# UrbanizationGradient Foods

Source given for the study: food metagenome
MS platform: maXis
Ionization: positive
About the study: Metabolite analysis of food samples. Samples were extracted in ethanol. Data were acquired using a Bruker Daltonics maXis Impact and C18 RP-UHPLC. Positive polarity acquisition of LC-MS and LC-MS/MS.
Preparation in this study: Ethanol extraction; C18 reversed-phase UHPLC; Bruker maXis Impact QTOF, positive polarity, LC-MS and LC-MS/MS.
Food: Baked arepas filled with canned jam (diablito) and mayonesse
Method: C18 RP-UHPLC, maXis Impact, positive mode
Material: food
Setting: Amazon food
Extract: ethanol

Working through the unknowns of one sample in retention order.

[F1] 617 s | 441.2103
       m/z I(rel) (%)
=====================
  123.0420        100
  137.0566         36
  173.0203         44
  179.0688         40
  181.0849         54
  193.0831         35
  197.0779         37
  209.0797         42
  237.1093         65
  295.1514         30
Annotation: C20H34NaO9+; most likely C20H34O9 as [M+Na]+. No structure assigned. Estimated probability 0.83.
Fragment ions: 295.1514 C14H24NaO5+; 197.0779 C8H14NaO4+; 193.0831 C9H14NaO3+; 181.0849 C10H13O3+; 137.0566 C6H10NaO2+

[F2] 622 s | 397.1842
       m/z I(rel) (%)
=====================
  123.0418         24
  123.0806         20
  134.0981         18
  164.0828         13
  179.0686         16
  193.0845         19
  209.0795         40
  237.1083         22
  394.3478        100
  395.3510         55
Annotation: Low-mass fragments fit 123.0806 C8H11O+.

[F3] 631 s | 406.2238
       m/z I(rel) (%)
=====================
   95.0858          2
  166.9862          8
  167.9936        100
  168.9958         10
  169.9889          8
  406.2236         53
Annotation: Tentative composition C23H36NOS2+. Estimated probability 0.50.
Structure candidates for C23H35NOS2 [M+H]+, most likely first: 15% CCCCCCCCCCCCCCCC(=O)Sc1nc2ccccc2s1 (in silico); 85% none of these
Fragment ions: 406.2236 C23H36NOS2+ precursor; 167.9936 C7H6NS2+

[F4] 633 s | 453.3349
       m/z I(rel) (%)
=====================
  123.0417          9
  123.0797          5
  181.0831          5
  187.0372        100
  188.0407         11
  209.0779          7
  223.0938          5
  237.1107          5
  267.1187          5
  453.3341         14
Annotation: Tentative composition C28H46NaO3+. This ion alone may not settle the call. Estimated probability 0.69.
Fragment ions: 453.3341 C28H46NaO3+ precursor; 187.0372 C9H8NaO3+; 181.0831 C8H14NaO3+; 123.0797 C8H11O+

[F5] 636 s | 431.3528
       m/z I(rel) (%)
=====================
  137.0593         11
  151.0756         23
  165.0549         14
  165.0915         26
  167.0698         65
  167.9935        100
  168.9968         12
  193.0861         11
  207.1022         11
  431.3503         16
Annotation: Tentative composition C28H47O3+. Estimated probability 0.72.
Structure candidates for C28H46O3 [M+H]+, most likely first: 11% CC1=C(C)C2=C(CCC(C)(CCCC(C)CCCC(C)CCCC(C)C)O2)C(=O)C1=O; 6% CC(=CCC1=C(O)C(C)=C(C)C(=O)C1=O)CCCC(C)CCCC(C)CCCC(C)C; 5% Cc1c(O)cc2c(c1C)OC(C)(CCCC(C)CCCC(C)CCCC(C)C)CC2=O; 3% Cc1c(O)cc2c(c1C=O)OC(C)(CCCC(C)CCCC(C)CCCC(C)C)CC2; 75% none of these
Fragment ions: 431.3503 C28H47O3+ precursor; 207.1022 C12H15O3+; 193.0861 C11H13O3+; 167.0698 C9H11O3+; 165.0915 C10H13O2+; 165.0549 C9H9O3+; 151.0756 C9H11O2+; 137.0593 C8H9O2+

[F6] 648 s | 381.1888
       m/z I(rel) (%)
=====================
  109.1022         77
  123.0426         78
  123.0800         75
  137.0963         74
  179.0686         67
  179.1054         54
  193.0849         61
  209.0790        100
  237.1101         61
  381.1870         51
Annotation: Tentative composition C18H30NaO7+. This spectrum alone may not be enough to confirm it. Estimated probability 0.60.
Fragment ions: 381.1870 C18H30NaO7+ precursor; 193.0849 C11H13O3+; 179.0686 C8H12NaO3+; 137.0963 C9H13O+; 123.0800 C8H11O+

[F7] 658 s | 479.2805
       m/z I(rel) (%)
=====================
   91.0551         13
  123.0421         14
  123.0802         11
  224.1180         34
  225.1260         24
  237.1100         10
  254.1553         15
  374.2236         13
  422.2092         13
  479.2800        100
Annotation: Unknown.

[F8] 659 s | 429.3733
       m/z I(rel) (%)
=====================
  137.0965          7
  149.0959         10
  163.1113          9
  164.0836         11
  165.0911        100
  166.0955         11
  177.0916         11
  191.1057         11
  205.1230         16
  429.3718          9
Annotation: C29H49O2+; most likely C29H48O2 as [M+H]+. No structure assigned. Estimated probability 0.72.
Structure candidates for C29H48O2 [M+H]+, most likely first: 30% C=C(C)CCCC(C)CCCC(C)CCCC1(C)CCc2c(C)c(O)c(C)c(C)c2O1; 3% C=C(C)C(CCC(C)CCCC(C)C)CCC1(C)CCc2c(C)c(O)c(C)c(C)c2O1; 67% none of these
Fragment ions: 429.3718 C29H49O2+ precursor; 205.1230 C13H17O2+; 191.1057 C12H15O2+; 177.0916 C11H13O2+; 165.0911 C10H13O2+; 164.0836 C10H12O2+•; 163.1113 C11H15O+; 149.0959 C10H13O+; 137.0965 C9H13O+

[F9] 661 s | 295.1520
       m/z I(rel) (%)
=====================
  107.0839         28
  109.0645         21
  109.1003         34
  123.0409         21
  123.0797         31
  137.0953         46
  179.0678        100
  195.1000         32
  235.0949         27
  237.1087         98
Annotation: Unassigned.

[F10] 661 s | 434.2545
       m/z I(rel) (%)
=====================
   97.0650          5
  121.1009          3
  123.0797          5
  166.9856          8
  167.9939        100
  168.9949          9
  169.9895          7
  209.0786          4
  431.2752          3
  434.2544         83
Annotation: Tentative composition C25H40NOS2+. Estimated probability 0.57.
Structure candidates for C25H39NOS2 [M+H]+, most likely first: 11% CCCCCCCCCCCCCCCCCC(=O)Sc1nc2ccccc2s1 (in silico); 89% none of these
Fragment ions: 434.2544 C25H40NOS2+ precursor; 167.9939 C7H6NS2+; 123.0797 C8H11O+; 97.0650 C6H9O+

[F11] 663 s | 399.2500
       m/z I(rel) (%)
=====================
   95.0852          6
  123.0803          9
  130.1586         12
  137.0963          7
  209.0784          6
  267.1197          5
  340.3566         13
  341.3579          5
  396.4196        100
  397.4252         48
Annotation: Low-mass fragments fit 137.0963 C9H13O+, 130.1586 C8H20N+, 123.0803 C8H11O+, 95.0852 C7H11+.

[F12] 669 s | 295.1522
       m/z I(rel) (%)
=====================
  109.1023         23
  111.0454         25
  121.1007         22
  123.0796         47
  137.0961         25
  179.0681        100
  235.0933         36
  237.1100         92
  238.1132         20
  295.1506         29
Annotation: Tentative composition C14H24NaO5+. Possibly formed in the source. Estimated probability 0.61.
Fragment ions: 295.1506 C14H24NaO5+ precursor; 235.0933 C11H16NaO4+ (C3H8O lost); 179.0681 C8H12NaO3+; 137.0961 C9H13O+; 123.0796 C8H11O+; 121.1007 C9H13+

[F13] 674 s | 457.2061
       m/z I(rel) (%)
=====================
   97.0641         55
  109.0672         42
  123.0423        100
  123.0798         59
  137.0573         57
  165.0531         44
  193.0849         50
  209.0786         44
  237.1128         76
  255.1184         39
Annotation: Unassigned.

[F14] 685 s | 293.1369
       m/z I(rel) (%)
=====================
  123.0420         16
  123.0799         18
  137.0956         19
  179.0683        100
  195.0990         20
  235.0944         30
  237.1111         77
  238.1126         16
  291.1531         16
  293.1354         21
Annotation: No annotation.

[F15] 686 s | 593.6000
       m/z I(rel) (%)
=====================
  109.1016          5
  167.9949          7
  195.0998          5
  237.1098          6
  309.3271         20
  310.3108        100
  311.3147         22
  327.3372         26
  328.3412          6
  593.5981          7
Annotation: [M+H]+ of C38H76N2O2; a weak lead is CCCCCCCCCCCCCCCCCC(=O)NCCNC(=O)CCCCCCCCCCCCCCCCC or something close to it. Estimated probability 0.65.
Structure candidates for C38H76N2O2 [M+H]+, most likely first: 65% CCCCCCCCCCCCCCCCCC(=O)NCCNC(=O)CCCCCCCCCCCCCCCCC; 3% N-(2-aminoethyl)-N-octadecanoyloctadecanamide, CCCCCCCCCCCCCCCCCC(=O)N(CCN)C(=O)CCCCCCCCCCCCCCCCC; 3% CC(C)CCCCCCCCCCCCCCC(=O)NCCNC(=O)CCCCCCCCCCCCCCC(C)C; 29% none of these
Fragment ions: 593.5981 C38H77N2O2+ precursor; 327.3372 C20H43N2O+; 310.3108 C20H40NO+; 309.3271 C20H41N2+; 109.1016 C8H13+
